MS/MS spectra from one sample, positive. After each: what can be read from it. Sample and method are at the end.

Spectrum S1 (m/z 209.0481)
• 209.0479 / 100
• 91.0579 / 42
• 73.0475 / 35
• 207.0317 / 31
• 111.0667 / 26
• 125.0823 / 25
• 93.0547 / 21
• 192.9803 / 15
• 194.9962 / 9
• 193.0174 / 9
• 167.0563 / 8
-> Likely metal adduct ion. RT 0.1 min.

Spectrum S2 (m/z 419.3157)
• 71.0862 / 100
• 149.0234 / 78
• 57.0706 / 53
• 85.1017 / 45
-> Ion C26H43O4+, likely [M+H]+ of C26H42O4; structure open. RT 0.1 min.
Annotated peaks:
  57.0706 = C4H9+
  71.0862 = C5H11+
  85.1017 = C6H13+
  149.0234 = C8H5O3+
Candidates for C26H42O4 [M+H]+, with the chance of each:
  Diisononyl phthalate, CC(C)CCCCCCOC(=O)c1ccccc1C(=O)OCCCCCCC(C)C, p=30%
  Bis(3,5,5-trimethylhexyl) phthalate, CC(CCOC(=O)c1ccccc1C(=O)OCCC(C)CC(C)(C)C)CC(C)(C)C, p=5%
  bis(2,4-dimethylheptyl) benzene-1,2-dicarboxylate, CCCC(C)CC(C)COC(=O)c1ccccc1C(=O)OCC(C)CC(C)CCC, p=3%
  none of these, p=62%

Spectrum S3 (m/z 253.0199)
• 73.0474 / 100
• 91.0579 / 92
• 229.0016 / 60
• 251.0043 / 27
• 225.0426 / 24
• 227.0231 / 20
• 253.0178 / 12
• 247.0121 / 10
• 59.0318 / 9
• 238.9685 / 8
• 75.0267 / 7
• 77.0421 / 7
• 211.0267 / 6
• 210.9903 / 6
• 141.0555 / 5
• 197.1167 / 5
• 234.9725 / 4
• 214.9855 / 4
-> Reads as iron adduct ion (FeC7H17O4S+). RT 0.1 min.

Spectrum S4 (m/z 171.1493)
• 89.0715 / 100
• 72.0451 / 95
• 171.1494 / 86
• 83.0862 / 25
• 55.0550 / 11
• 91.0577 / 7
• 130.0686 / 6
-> Ion C9H19N2O+, likely [M+H]+ of C9H18N2O; structure open. RT 0.1 min.
Annotated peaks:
  55.0550 = C4H7+
  72.0451 = C3H6NO+ (C6H13N lost)
  83.0862 = C6H11+ (C3H8N2O lost)
  89.0715 = C3H9N2O+ (C6H10 lost)
  171.1494 = C9H19N2O+ (precursor)
Candidates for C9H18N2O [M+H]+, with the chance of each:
  3-Cyclohexyl-1,1-dimethylurea, CN(C)C(=O)NC1CCCCC1, p=14%
  none of these, p=86%

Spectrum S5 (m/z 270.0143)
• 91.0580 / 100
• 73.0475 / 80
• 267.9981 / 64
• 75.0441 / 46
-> Likely siloxane background ion. A better scan would help confirm this. RT 0.1 min.

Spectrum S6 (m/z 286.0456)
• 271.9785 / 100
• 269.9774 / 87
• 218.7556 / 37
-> Likely inorganic or metal-containing ion. RT 0.1 min.

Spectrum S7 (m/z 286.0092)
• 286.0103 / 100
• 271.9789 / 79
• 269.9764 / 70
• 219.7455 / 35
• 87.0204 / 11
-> Likely inorganic or metal-containing ion. RT 0.1 min.

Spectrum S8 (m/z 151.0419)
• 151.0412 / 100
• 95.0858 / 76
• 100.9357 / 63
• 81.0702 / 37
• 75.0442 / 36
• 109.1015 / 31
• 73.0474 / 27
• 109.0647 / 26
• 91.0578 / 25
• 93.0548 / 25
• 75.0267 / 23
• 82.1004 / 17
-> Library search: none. No formula scored well. Fragments with one fitting formula: 93.0548 C3H9O3+, 75.0442 C3H7O2+. RT 0.1 min.

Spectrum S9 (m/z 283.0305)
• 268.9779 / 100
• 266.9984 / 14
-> Likely inorganic or metal-containing ion. RT 0.1 min.

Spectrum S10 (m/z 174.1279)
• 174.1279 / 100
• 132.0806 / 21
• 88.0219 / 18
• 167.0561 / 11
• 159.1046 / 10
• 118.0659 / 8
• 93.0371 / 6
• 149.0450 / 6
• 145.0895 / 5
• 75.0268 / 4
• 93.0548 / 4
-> Tentatively 2,2,4-Trimethyl-1,2-dihydroquinoline, CC1=CC(C)(C)Nc2ccccc21 or a related isomer (C12H15N, [M+H]+). RT 0.1 min.

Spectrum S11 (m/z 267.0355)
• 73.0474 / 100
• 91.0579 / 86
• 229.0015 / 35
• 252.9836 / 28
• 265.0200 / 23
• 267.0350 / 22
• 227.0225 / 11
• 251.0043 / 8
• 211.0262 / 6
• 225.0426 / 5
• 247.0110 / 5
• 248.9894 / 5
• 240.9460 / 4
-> Likely metal adduct ion. A better scan would help confirm this. RT 0.1 min.

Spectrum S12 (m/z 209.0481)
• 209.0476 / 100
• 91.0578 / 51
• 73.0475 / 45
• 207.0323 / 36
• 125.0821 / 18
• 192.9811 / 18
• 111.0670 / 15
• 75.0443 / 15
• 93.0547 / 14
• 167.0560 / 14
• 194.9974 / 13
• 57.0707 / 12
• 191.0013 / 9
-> Likely metal adduct ion. RT 0.1 min.

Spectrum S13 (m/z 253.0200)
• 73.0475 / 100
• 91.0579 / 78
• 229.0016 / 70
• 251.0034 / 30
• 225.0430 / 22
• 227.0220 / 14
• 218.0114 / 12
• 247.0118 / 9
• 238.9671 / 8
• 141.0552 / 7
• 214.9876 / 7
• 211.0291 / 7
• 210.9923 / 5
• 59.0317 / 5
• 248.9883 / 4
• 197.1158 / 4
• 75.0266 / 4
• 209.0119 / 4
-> Reads as iron adduct ion (FeC7H17O4S+). RT 0.2 min.

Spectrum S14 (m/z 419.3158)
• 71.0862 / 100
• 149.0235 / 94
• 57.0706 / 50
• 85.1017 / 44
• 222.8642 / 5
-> Ion C26H43O4+, likely [M+H]+ of C26H42O4; structure open. Likely class: Benzene and substituted derivatives. RT 0.2 min.
Annotated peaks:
  57.0706 = C4H9+
  71.0862 = C5H11+
  85.1017 = C6H13+
  149.0235 = C8H5O3+
Candidates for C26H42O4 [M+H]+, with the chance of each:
  Diisononyl phthalate, CC(C)CCCCCCOC(=O)c1ccccc1C(=O)OCCCCCCC(C)C, p=30%
  Bis(3,5,5-trimethylhexyl) phthalate, CC(CCOC(=O)c1ccccc1C(=O)OCCC(C)CC(C)(C)C)CC(C)(C)C, p=5%
  bis(2,4-dimethylheptyl) benzene-1,2-dicarboxylate, CCCC(C)CC(C)COC(=O)c1ccccc1C(=O)OCC(C)CC(C)CCC, p=3%
  none of these, p=62%

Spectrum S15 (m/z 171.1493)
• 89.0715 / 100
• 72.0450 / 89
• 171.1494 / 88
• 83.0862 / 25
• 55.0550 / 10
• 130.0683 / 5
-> Ion C9H19N2O+, likely [M+H]+ of C9H18N2O; structure open. RT 0.2 min.
Annotated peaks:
  55.0550 = C4H7+
  72.0450 = C3H6NO+ (C6H13N lost)
  83.0862 = C6H11+ (C3H8N2O lost)
  89.0715 = C3H9N2O+ (C6H10 lost)
  171.1494 = C9H19N2O+ (precursor)
Candidates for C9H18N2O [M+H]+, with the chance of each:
  3-Cyclohexyl-1,1-dimethylurea, CN(C)C(=O)NC1CCCCC1, p=14%
  none of these, p=86%

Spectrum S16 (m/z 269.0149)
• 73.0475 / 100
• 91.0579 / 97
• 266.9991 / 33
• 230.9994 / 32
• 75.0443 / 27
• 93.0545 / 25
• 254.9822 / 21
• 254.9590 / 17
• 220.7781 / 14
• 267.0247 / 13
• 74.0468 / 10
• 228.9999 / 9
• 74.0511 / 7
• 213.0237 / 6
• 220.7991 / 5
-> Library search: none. No formula scored well. Fragments with one fitting formula: 93.0545 C3H9O3+. RT 0.2 min.

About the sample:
MS platform: Q Exactive HF
Preparation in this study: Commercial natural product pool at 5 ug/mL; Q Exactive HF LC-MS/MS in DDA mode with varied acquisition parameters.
Material: commercial natural products pool
Method: DDA, monoisotopic selection on
Dose: 5 ug/mL
Data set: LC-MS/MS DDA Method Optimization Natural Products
